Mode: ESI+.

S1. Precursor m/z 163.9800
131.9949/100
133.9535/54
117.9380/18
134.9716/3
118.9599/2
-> Likely inorganic or metal-containing ion. A better scan would help confirm this. (p = 0.78). It comes off at 19.6 min.

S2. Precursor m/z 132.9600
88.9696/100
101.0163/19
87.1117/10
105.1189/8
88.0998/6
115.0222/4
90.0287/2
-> Likely inorganic or metal-containing ion. A better scan would help confirm this. (p = 0.78). It comes off at 19.9 min.

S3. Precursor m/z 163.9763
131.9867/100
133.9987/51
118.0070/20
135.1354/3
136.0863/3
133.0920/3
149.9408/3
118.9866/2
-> Reads as nickel adduct ion (NiC7H6O+). A better scan would help confirm this. (p = 0.64). It comes off at 19.6 min.

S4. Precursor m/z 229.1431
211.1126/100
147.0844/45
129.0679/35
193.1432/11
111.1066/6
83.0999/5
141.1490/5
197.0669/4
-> Tentative composition C12H21O4+. A better scan would help confirm this. Some main peaks are unassigned, so the spectrum may be mixed. It comes off at 20.0 min.

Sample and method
Organism: Homo sapiens
Instrument: LTQ Orbitrap Velos (Thermo Scientific)
Preparation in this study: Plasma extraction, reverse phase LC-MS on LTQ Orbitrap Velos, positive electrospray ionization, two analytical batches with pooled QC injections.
Sample metadata: material: maternal plasma
Title: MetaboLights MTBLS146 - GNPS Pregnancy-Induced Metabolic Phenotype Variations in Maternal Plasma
